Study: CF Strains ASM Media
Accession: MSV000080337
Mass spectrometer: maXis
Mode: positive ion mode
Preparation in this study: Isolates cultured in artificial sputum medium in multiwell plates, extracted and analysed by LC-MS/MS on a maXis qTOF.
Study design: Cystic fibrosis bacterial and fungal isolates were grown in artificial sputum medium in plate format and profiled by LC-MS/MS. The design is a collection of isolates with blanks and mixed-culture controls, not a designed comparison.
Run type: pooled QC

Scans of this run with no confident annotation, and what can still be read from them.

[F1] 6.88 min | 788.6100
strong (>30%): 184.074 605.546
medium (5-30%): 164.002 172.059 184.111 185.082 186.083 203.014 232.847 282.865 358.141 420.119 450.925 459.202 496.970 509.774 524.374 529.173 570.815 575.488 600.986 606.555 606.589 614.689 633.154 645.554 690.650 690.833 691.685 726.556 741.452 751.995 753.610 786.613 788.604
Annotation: Tentatively the lipid PC 36:1 (C44H86NO8P, [M+H]+). This scan alone may not settle the call.
Assigned peaks: 606.555 C35H77NO4P+; 524.374 C26H55NO7P+; 185.082 C9H13O4+; 184.074 C5H15NO4P+

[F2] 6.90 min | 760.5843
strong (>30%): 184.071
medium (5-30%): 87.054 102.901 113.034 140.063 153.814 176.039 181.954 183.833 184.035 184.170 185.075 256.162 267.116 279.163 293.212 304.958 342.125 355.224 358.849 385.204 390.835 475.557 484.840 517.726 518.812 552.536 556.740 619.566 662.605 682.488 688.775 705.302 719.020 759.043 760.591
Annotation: The ion is C42H83NO8P+.

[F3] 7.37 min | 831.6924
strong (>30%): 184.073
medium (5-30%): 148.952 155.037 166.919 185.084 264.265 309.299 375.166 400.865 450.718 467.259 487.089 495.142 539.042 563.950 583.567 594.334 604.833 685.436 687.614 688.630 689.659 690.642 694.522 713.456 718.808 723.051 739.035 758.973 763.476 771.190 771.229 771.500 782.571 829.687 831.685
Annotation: Tentatively the lipid SM 42:1;O3 (C47H95N2O7P, [M+H]+).
Assigned peaks: 690.642 C44H84NO4+; 184.073 C5H15NO4P+

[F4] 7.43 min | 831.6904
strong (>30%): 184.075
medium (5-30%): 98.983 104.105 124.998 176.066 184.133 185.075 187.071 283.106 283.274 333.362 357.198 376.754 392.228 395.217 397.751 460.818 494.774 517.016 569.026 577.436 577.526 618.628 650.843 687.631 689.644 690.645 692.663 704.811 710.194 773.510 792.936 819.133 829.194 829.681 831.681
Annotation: Ion formula probably C47H96N2O7P+.
Assigned peaks: 577.526 C36H69N2O3+; 577.436 C30H62N2O6P+; 283.274 C17H35N2O+; 187.071 C7H11N2O4+; 184.133 C10H18NO2+; 184.075 C12H10NO+; 124.998 C4HN2O3+; 98.983 H4O4P+

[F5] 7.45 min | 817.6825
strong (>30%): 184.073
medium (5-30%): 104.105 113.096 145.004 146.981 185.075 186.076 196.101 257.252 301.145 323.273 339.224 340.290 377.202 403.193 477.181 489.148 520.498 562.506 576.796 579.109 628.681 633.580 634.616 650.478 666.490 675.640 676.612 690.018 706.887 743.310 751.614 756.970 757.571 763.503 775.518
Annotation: Tentatively the lipid PC O-38:2 (C46H90NO7P, [M+NH4]+).
Assigned peaks: 751.614 C44H84N2O5P+ (C2H10O2 lost); 634.616 C41H80NO3+; 628.681 C44H86N+; 184.073 C5H15NO4P+; 145.004 C5H6O3P+; 113.096 C7H13O+

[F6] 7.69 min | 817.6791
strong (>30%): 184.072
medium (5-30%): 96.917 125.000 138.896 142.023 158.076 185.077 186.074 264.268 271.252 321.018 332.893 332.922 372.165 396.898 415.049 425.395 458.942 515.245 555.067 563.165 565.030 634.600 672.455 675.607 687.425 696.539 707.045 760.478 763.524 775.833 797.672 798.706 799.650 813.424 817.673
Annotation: Likely the lipid PC O-38:2 (C46H90NO7P, [M+NH4]+).
Assigned peaks: 817.673 C46H94N2O7P+ precursor; 675.607 C40H84O5P+; 264.268 C18H34N+; 184.072 C5H15NO4P+

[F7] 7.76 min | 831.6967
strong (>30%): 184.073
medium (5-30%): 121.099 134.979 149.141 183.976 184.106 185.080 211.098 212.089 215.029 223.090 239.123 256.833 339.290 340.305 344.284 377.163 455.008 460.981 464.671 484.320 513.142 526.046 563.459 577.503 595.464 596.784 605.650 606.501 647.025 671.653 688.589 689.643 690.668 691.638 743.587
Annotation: Likely the lipid SM 42:0;O4 (C47H97N2O8P, [M+H-H2O]+).
Assigned peaks: 211.098 C11H15O4+; 185.080 C9H13O4+; 184.073 C5H15NO4P+

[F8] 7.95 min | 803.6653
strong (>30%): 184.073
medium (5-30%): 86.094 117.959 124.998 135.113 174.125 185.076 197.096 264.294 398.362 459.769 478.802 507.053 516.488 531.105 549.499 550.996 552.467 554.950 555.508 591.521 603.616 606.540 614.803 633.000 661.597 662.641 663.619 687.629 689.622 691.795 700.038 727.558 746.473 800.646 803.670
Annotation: Ion formula probably C45H92N2O7P+.
Assigned peaks: 803.670 C45H92N2O7P+ precursor; 662.641 C43H84NO3+; 603.616 C40H79N2O+; 555.508 C33H67N2O4+; 398.362 C24H48NO3+; 197.096 C14H13O+; 184.073 C5H15NO4P+; 135.113 C5H15N2O2+; 124.998 C4HN2O3+

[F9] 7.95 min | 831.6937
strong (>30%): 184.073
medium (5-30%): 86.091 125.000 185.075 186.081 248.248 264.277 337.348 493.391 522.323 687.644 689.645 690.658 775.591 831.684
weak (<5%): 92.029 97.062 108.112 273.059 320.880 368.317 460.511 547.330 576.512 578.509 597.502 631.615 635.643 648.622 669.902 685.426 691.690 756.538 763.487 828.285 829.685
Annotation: Likely the lipid SM 42:1;O3 (C47H95N2O7P, [M+H]+).
Assigned peaks: 690.658 C41H89NO4P+; 635.643 C41H83N2O2+; 597.502 C36H70O4P+; 576.512 C33H71NO4P+; 368.317 C22H42NO3+; 337.348 C23H45O+; 184.073 C5H15NO4P+; 125.000 C2H6O4P+

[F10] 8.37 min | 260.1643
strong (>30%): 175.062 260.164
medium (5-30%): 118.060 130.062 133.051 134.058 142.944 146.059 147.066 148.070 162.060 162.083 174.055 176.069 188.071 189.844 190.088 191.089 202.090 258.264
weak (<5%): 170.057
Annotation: [M+H]+ of C16H21NO2; best candidate, uncertain: 2-heptyl-3-hydroxy-4(1H)-Quinolone, CCCCCCCc1nc2ccccc2c(O)c1O.
Assigned peaks: 260.164 C16H22NO2+ precursor; 190.088 C11H12NO2+ (C5H10 lost); 188.071 C11H10NO2+ (C5H12 lost); 174.055 C10H8NO2+ (C6H14 lost); 146.059 C9H8NO+
Possible structures for C16H21NO2 [M+H]+ (probability): 2-heptyl-3-hydroxy-4(1H)-Quinolone, CCCCCCCc1nc2ccccc2c(O)c1O, p=0.57; not listed, p=0.43

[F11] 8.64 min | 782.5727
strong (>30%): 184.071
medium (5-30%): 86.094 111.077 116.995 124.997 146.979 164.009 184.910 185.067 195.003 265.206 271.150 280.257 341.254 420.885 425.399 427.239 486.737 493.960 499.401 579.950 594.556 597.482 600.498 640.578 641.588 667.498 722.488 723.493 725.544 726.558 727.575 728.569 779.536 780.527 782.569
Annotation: Ion formula probably C44H81NO8P+.

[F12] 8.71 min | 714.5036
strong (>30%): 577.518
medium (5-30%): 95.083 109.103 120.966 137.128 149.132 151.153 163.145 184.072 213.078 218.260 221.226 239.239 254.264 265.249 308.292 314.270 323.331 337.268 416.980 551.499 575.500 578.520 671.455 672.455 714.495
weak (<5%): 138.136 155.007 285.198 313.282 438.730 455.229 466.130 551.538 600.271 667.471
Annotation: Tentatively the lipid PS O-33:2 (C39H74NO9P, [M+H-H2O]+).
Assigned peaks: 672.455 C36H67NO8P+ (C3H6 lost); 667.471 C38H68O7P+ (CH5NO lost); 577.518 C37H69O4+; 551.538 C36H71O3+; 323.331 C22H43O+; 314.270 C18H36NO3+; 239.239 C16H31O+; 221.226 C16H29+; 149.132 C11H17+

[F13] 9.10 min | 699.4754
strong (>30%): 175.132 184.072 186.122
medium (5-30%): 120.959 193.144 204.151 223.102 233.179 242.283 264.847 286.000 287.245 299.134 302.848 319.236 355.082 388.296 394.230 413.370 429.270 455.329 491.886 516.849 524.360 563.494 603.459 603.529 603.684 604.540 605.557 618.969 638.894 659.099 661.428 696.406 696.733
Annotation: Ion formula probably C37H68N2O8P+. This scan alone may not settle the call.

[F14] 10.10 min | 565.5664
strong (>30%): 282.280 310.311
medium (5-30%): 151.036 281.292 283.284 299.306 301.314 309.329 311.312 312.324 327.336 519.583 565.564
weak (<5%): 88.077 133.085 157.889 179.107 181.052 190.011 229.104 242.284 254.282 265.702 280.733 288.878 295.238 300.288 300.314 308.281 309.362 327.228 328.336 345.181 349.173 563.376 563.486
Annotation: [M+H]+ of C36H72N2O2; probably N-[2-(hexadecanoylamino)ethyl]octadecanamide, CCCCCCCCCCCCCCCCCC(=O)NCCNC(=O)CCCCCCCCCCCCCCC or a near isomer. Class: Fatty Acyls.
Assigned peaks: 565.564 C36H73N2O2+ precursor; 327.336 C20H43N2O+; 312.324 C20H42NO+; 310.311 C20H40NO+; 309.329 C20H41N2+; 300.288 C18H38NO2+; 299.306 C18H39N2O+; 282.280 C18H36NO+; 254.282 C17H36N+; 242.284 C16H36N+; 179.107 C11H15O2+
Possible structures for C36H72N2O2 [M+H]+ (probability): N-[2-(hexadecanoylamino)ethyl]octadecanamide, CCCCCCCCCCCCCCCCCC(=O)NCCNC(=O)CCCCCCCCCCCCCCC, p=0.75; not listed, p=0.25

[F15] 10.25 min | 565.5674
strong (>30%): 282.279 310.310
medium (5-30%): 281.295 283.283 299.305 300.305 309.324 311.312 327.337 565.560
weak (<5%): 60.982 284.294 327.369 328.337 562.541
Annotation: [M+H]+ of C36H72N2O2; probably N-[2-(hexadecanoylamino)ethyl]octadecanamide, CCCCCCCCCCCCCCCCCC(=O)NCCNC(=O)CCCCCCCCCCCCCCC or a near isomer.
Assigned peaks: 565.560 C36H73N2O2+ precursor; 327.337 C20H43N2O+; 310.310 C20H40NO+; 309.324 C20H41N2+; 299.305 C18H39N2O+; 282.279 C18H36NO+; 281.295 C18H37N2+
Possible structures for C36H72N2O2 [M+H]+ (probability): N-[2-(hexadecanoylamino)ethyl]octadecanamide, CCCCCCCCCCCCCCCCCC(=O)NCCNC(=O)CCCCCCCCCCCCCCC, p=0.72; not listed, p=0.28

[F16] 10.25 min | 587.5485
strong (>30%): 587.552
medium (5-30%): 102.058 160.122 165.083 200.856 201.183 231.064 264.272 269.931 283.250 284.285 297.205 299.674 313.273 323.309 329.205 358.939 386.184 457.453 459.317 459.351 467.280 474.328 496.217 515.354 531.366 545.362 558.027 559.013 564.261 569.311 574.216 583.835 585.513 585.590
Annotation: Ion formula probably C36H72N2NaO2+. This ion alone may not settle the call.
